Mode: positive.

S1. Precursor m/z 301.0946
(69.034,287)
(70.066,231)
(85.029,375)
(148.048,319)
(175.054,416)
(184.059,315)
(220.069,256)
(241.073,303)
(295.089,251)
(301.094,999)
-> Losses from the precursor: C2H4O2 to 241.073. Fragments with one fitting formula: 85.029 C4H5O2+, 70.066 C4H8N+. Commonly read as 70.066 (proline immonium), though other structures fit. Formula: undetermined. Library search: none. It comes off at 0.3 min.

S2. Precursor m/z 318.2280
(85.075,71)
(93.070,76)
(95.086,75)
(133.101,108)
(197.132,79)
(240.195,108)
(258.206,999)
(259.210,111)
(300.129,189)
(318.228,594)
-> Losses from the precursor: C2H4O2 to 258.206. Fragments with one fitting formula: 93.070 C7H9+. Candidate ion formulas, none certain: C16H32NO5+, score 0.35. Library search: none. It comes off at 3.5 min.

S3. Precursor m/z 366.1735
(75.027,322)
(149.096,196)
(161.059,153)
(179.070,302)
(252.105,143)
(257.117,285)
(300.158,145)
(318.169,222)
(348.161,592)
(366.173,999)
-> Losses from the precursor: CH4S to 318.169. Tentative composition C19H28NO4S+. (p = 0.77). It comes off at 4.7 min.

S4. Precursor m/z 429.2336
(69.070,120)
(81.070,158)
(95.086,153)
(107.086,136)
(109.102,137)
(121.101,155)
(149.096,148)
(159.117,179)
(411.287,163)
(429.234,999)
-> Tentative composition C19H33N4O7+. The call may need more than this one scan. (p = 0.58). It comes off at 5.2 min.

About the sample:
Organism or sample type: Rattus norvegicus
Acquired on: Q Exactive
Preparation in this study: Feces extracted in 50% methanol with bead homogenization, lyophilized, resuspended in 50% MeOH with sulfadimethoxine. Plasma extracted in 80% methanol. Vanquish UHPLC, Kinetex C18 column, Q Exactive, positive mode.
Extract: methanol-water methanol-water (1:1)
Material: feces
Latitude and longitude as deposited: 42.06 N, 87.67 W
Sleep: ad libitum
Time: time point 4
Method: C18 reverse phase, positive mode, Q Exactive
Treatment: prebiotic diet (GOS and polydextrose)
Strain: Sprague Dawley
Study: ONR Primary - Stool and Plasma
Tags: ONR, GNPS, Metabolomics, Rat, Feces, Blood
